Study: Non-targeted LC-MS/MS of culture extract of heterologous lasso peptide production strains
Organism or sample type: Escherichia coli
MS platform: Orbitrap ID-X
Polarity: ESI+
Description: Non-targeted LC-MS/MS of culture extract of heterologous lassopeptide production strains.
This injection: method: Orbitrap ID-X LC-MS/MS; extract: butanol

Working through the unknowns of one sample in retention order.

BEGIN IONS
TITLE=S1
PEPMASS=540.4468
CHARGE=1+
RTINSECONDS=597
81.0697 3
87.0437 4 C4H7O2+
89.0593 100
97.1008 2
109.1007 4
133.0854 66
177.1117 12
179.1792 3
197.1896 23 C13H25O+
221.1388 4
239.1487 4
283.1754 4 C12H27O7+
327.2010 54 C14H31O8+
540.4403 3 precursor
END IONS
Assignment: [M+NH4]+ of C28H58O8; a weak lead is CCCCCCCCCCCCCCOCCOCCOCCOCCOCCOCCOCCO or something close to it. Likely class: Organooxygen compounds.
Chance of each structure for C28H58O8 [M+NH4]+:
CCCCCCCCCCCCCCOCCOCCOCCOCCOCCOCCOCCO, p=0.59
something else, p=0.41

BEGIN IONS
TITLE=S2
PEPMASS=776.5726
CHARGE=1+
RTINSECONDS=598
87.0440 17 C4H7O2+
89.0595 100 C4H9O2+
103.0124 6
133.0859 85 C6H13O3+
147.1187 8
157.1621 10
172.9567 8 CHO10+
177.1124 25 C8H17O4+
579.6208 10
591.3602 36 C26H55O14+ loss of C12H27N
776.5770 11 precursor
END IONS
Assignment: Best ion formula, uncertain: C38H82NO14+. Likely class: Organooxygen compounds.
Chance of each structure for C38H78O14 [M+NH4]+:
CCCCCCCCCCCCOCCOCCOCCOCCOCCOCCOCCOCCOCCOCCOCCOCCOCCO, p=0.42
something else, p=0.58

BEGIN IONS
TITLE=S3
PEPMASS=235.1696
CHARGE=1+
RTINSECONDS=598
57.0698 100 C4H9+ loss of C11H14O2
105.0333 3
110.0711 5
123.0439 5 C7H7O2+ loss of C8H16
149.0231 4
179.1065 32 C11H15O2+ loss of C4H8
235.1692 41 precursor
END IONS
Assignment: [M+H]+ of C15H22O2; best candidate, uncertain: 3,5-Ditert-butyl-4-hydroxybenzaldehyde, CC(C)(C)c1cc(C=O)cc(C(C)(C)C)c1O.
Chance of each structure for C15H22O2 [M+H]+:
3,5-Ditert-butyl-4-hydroxybenzaldehyde, CC(C)(C)c1cc(C=O)cc(C(C)(C)C)c1O, p=0.55
3,5-Di-tert-butylsalicylaldehyde, CC(C)(C)c1cc(C=O)c(O)c(C(C)(C)C)c1, p=0.06
something else, p=0.39

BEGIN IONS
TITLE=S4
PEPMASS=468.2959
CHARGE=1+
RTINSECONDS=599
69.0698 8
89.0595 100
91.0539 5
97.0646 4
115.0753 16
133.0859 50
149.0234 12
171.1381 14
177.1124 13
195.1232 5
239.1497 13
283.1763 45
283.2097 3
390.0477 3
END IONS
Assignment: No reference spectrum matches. Formula: undetermined. Fragments with one fitting formula: 171.1381 C10H19O2+, 133.0859 C6H13O3+, 115.0753 C6H11O2+, 89.0595 C4H9O2+, 69.0698 C5H9+.

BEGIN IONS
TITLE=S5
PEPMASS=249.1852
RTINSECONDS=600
57.0697 100 C4H9+ loss of C12H16O2
70.8826 2
93.0572 8
94.0599 3
94.0657 4
107.0604 5
107.0854 2
137.0596 28 C8H9O2+ loss of C8H16
175.1119 4
193.1224 67 C12H17O2+ loss of C4H8
217.1702 3
249.1857 34 precursor
END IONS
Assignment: Likely 3',5'-Bis(tert-butyl)-4'-hydroxyacetophenone, CC(=O)c1cc(C(C)(C)C)c(O)c(C(C)(C)C)c1 (C16H24O2, [M+H]+).
Chance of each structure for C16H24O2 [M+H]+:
3',5'-Bis(tert-butyl)-4'-hydroxyacetophenone, CC(=O)c1cc(C(C)(C)C)c(O)c(C(C)(C)C)c1, p=0.74
1-(3,5-ditert-butyl-2-hydroxyphenyl)ethanone, CC(=O)c1cc(C(C)(C)C)cc(C(C)(C)C)c1O, p=0.03
7-tert-butyl-2,2,8-trimethyl-3,4-dihydrochromen-6-ol, Cc1c2c(cc(O)c1C(C)(C)C)CCC(C)(C)O2, p=0.03
something else, p=0.20

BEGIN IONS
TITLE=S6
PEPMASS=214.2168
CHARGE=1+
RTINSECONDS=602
55.0540 6 C4H7+ loss of C9H21NO
57.0697 45 C4H9+ loss of C9H19NO
58.0285 28 C2H4NO+ loss of C11H24
60.0442 2 C2H6NO+ loss of C11H22
67.0540 2
69.0695 2 C5H9+ loss of C8H19NO
71.0852 7 C5H11+ loss of C8H17NO
88.0753 24 C4H10NO+ loss of C9H18
90.9028 2
95.0852 3 C7H11+ loss of C6H17NO
102.0910 51 C5H12NO+ loss of C8H16
116.1067 20 C6H14NO+ loss of C7H14
130.1224 6 C7H16NO+ loss of C6H12
214.2167 100 precursor
END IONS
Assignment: [M+H]+ of C13H27NO; a weak lead is N-methyldodecanamide, CCCCCCCCCCCC(=O)NC or something close to it. Likely class: Fatty Acyls.
Chance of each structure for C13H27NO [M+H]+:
N-methyldodecanamide, CCCCCCCCCCCC(=O)NC, p=0.54
Tridecanamide, CCCCCCCCCCCCC(N)=O, p=0.09
something else, p=0.37

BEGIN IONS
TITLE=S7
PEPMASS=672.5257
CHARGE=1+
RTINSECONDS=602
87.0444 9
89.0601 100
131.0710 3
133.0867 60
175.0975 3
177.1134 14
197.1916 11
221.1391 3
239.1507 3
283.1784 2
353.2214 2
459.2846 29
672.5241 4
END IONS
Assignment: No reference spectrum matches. Formula: undetermined. Fragments with one fitting formula: 89.0601 C4H9O2+, 87.0444 C4H7O2+.

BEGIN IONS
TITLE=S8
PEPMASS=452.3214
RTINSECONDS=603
81.0697 5 C6H9+
89.0595 100 C4H9O2+
95.0854 10 C7H11+
109.1009 9 C8H13+
133.0859 58 C6H13O3+
151.0965 6 C6H15O4+
155.0707 10 C8H11O3+
163.1334 7 C8H19O3+
177.1122 5 C8H17O4+
195.1221 5 C8H19O5+
197.1901 32 C13H25O+
217.1082 5
239.1496 66 C10H23O6+
280.2627 6
END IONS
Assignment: Best ion formula, uncertain: C22H46NO8+.

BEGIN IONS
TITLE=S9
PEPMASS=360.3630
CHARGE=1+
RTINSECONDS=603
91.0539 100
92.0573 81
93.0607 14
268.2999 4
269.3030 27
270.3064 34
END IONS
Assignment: [M]+ of C25H46N; a weak lead is Cetalkonium, CCCCCCCCCCCCCCCC[N+](C)(C)Cc1ccccc1 or something close to it. Much of the strong signal is not assigned to this ion.

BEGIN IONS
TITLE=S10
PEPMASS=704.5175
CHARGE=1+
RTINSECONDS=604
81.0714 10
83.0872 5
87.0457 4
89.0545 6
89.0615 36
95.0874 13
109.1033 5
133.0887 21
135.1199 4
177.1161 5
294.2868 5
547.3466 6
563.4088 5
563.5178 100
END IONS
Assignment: Ion formula C34H74NO13+; adduct and structure open. A better scan would help confirm this. Much of the strong signal is not assigned to this ion.

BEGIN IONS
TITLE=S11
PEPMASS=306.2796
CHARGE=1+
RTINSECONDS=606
67.0541 62 C5H7+
72.0442 100 C3H6NO+
81.0697 76 C6H9+
91.0541 15 C7H7+
93.0697 18 C7H9+
95.0854 74 C7H11+
109.1011 34 C8H13+ loss of C12H23NO
114.0915 27 C6H12NO+ loss of C14H24
121.1010 16 C9H13+ loss of C11H23NO
128.1070 23 C7H14NO+ loss of C13H22
142.1228 21 C8H16NO+ loss of C12H20
156.1383 16 C9H18NO+ loss of C11H18
235.0614 23
306.2803 16 precursor
END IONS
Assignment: Probably FA 18:3 amide of dimethylamine, C20H35NO, as [M+H]+.

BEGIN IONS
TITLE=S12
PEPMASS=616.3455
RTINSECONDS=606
87.0439 7 C4H7O2+
89.0595 100 C4H9O2+
90.0629 5
133.0859 65 C6H13O3+
177.1126 15 C8H17O4+
188.0917 4 C8H14NO4+
221.1378 4
283.1770 4
313.2748 19 C22H35N+•
371.2274 3
415.2551 6
417.2604 5 C18H42O8P+ loss of C9H13NO4
459.2816 17 C23H41NO8+•
532.3036 5 C26H47NO8P+ loss of CH8O4
END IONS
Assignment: C27H55NO12P+; most likely C27H54NO12P as [M+H]+. No structure assigned.
Chance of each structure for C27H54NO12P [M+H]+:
CCCCCCCCCCCCCCCC(=O)OCC(O)COP(=O)(O)OCCNCC1(O)OCC(O)C(O)C1O, p=0.12
something else, p=0.88

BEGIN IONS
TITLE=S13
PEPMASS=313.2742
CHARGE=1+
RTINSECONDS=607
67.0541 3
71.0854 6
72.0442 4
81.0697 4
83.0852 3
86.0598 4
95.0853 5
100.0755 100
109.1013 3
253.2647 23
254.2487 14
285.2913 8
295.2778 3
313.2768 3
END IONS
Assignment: Ion formula C19H37O3+; adduct and structure open. A better scan would help confirm this. Much of the strong signal is not assigned to this ion.

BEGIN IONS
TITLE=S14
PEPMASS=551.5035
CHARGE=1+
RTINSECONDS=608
81.0694 72 C6H9+
83.0850 44 C6H11+
85.1006 12 C6H13+
95.0850 95 C7H11+
97.1007 37 C7H13+
109.1006 55 C8H13+
111.1162 15 C8H15+
123.1162 26 C9H15+
125.1318 4 C9H17+
137.1320 12 C10H17+
151.1473 7 C11H19+
207.2107 3
235.2415 4
551.5026 100 precursor
END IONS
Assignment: Best ion formula, uncertain: C35H67O4+. Likely class: Glycerolipids.

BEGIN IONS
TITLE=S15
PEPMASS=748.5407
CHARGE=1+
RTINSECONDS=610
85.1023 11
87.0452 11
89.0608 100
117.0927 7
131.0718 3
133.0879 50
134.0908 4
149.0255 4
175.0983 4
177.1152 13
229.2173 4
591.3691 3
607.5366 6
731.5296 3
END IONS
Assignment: Best ion formula, uncertain: C36H78NO14+.

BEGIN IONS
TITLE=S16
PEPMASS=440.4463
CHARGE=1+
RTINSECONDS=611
69.0694 50 C5H9+
89.0592 12
111.1163 23 C8H15+
133.0853 7
139.1112 14 C9H15O+
157.1218 19 C9H17O2+
170.1534 12 C10H20NO+
213.1852 2 C13H25O2+
228.2682 8 C15H34N+
239.1492 2
253.2638 3
254.2655 3
283.1752 4
440.4461 100 precursor
END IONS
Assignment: Best ion formula, uncertain: C28H58NO2+.

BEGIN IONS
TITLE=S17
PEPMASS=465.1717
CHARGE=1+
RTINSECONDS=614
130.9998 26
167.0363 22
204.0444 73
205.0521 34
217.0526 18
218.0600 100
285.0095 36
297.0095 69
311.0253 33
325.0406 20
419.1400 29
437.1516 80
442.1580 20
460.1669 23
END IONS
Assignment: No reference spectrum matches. Candidate ion formulas, none certain: C18H29N2O12+ (score 0.32, explains 75%).

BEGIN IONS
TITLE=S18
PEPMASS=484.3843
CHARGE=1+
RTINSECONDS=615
71.0853 13 C5H11+
73.0647 5 C4H9O+
85.1010 11 C6H13+
87.0439 4
89.0595 100 C4H9O2+
117.0909 4
133.0859 48 C6H13O3+
177.1124 12 C8H17O4+
239.1493 3
283.1762 9
284.1794 3
285.1812 3
327.2024 10
467.3608 5
END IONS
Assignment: [M+NH4]+ of C24H50O8; a weak lead is CCCCCCCCCCOCCOCCOCCOCCOCCOCCOCCO or something close to it. Likely class: Organooxygen compounds.
Chance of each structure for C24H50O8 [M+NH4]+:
CCCCCCCCCCOCCOCCOCCOCCOCCOCCOCCO, p=0.66
something else, p=0.34

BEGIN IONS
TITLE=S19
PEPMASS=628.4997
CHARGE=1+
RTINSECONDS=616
87.0436 6 C4H7O2+
89.0592 100 C4H9O2+
133.0854 63 C6H13O3+
177.1118 13 C8H17O4+
197.1893 4
207.0650 5 C11H11O4+
221.1382 4
283.1730 2
327.2015 3
371.2285 4
415.2538 31 C18H39O10+
628.4979 2 precursor
END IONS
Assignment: [M+NH4]+ of C32H66O10; a weak lead is CCCCCCCCCCCCCCOCCOCCOCCOCCOCCOCCOCCOCCOCCO or something close to it. Likely class: Organooxygen compounds.
Chance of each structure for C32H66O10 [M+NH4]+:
CCCCCCCCCCCCCCOCCOCCOCCOCCOCCOCCOCCOCCOCCO, p=0.65
something else, p=0.35

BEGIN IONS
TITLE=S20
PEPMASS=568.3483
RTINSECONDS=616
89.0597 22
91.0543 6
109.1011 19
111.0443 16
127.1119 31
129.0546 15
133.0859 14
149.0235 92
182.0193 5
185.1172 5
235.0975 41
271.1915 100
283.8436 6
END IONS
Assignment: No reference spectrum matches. Formula: undetermined. Fragments with one fitting formula: 133.0859 C6H13O3+, 129.0546 C6H9O3+, 127.1119 C8H15O+, 111.0443 C6H7O2+, 109.1011 C8H13+, 91.0543 C7H7+, 89.0597 C4H9O2+.

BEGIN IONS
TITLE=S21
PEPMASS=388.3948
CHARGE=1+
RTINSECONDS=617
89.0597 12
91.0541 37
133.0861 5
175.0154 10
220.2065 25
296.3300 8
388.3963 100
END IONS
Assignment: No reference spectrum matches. Formula: undetermined. Fragments with one fitting formula: 133.0861 C6H13O3+, 91.0541 C7H7+, 89.0597 C4H9O2+.

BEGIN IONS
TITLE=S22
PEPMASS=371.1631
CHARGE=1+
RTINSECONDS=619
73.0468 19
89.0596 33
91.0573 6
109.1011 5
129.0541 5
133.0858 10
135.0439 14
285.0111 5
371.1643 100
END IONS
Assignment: Likely magnesium adduct ion: MgC10H27N4O9+.

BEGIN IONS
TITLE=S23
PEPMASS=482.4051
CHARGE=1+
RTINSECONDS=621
89.0593 100
133.0855 57
151.0961 2
177.1118 11
195.1222 5 C8H19O5+
239.1491 4 C10H23O6+
283.1753 61 C12H27O7+ loss of C13H29N
339.2895 3
340.2927 3
341.2959 12
END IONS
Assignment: C25H56NO7+; most likely C25H52O7 as [M+NH4]+. No structure assigned. Likely class: Organooxygen compounds.
Chance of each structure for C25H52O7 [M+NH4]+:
CCCCCCCCCCCCCOCCOCCOCCOCCOCCOCCO, p=0.27
CCCCCCCCCCCC(C)OCCOCCOCCOCCOCCOCCO (in silico), p=0.08
something else, p=0.65

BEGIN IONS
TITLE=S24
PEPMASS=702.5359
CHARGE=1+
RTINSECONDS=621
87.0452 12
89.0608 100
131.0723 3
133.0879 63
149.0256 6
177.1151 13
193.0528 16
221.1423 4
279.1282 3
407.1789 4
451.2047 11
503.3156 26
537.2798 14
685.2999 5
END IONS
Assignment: Best ion formula, uncertain: C35H76NO12+.

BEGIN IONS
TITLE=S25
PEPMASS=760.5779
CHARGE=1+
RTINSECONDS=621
87.0438 11 C4H7O2+
89.0595 100 C4H9O2+
131.0701 6 C6H11O3+
133.0858 92 C6H13O3+
175.0960 5 C8H15O4+
177.1124 20 C8H17O4+
221.1378 5 C10H21O5+
273.9305 4
309.1901 4
452.1575 4
512.4954 4
547.3348 34
619.5576 9
760.5884 8
END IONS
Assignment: C38H82NO13+; most likely C38H78O13 as [M+NH4]+. No structure assigned. Likely class: Organooxygen compounds.
Chance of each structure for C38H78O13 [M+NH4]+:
CCCCCCCCCCCCCCOCCOCCOCCOCCOCCOCCOCCOCCOCCOCCOCCOCCO, p=0.36
CCCCCCCCCCCCC(C)OCCOCCOCCOCCOCCOCCOCCOCCOCCOCCOCCOCCO (in silico), p=0.03
something else, p=0.61

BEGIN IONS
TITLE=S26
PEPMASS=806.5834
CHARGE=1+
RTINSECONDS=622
87.0439 19 C4H7O2+
89.0595 100 C4H9O2+
117.0910 3
131.0704 8 C6H11O3+
133.0859 93 C6H13O3+
175.0965 6 C8H15O4+
177.1124 20 C8H17O4+
221.1393 8
309.1930 3
371.2263 3
537.4855 5
621.9899 3
635.3877 24
806.5829 10 precursor
END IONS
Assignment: C39H84NO15+; most likely C39H80O15 as [M+NH4]+. No structure assigned. Likely class: Organooxygen compounds.
Chance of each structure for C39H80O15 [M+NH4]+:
CCCCCCCCCCCOCCOCCOCCOCCOCCOCCOCCOCCOCCOCCOCCOCCOCCOCCO, p=0.30
something else, p=0.70

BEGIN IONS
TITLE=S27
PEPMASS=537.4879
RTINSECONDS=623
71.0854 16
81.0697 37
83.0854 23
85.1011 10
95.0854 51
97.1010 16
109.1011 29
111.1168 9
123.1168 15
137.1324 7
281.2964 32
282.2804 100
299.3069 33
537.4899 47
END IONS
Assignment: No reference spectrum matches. Formula: undetermined. Fragments with one fitting formula: 137.1324 C10H17+, 123.1168 C9H15+, 111.1168 C8H15+, 109.1011 C8H13+, 97.1010 C7H13+, 95.0854 C7H11+, 85.1011 C6H13+, 83.0854 C6H11+, 81.0697 C6H9+, 71.0854 C5H11+.

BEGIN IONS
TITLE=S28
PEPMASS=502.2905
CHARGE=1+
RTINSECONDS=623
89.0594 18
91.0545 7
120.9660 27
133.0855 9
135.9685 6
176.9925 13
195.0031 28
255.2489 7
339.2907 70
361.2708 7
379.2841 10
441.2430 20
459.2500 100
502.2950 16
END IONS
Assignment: Ion formula C23H46NNaO7P+; adduct and structure open.

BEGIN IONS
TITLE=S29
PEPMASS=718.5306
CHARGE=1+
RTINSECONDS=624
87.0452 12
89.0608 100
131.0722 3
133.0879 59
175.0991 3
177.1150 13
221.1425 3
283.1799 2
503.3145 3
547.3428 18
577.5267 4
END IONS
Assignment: Best ion formula, uncertain: C35H76NO13+.
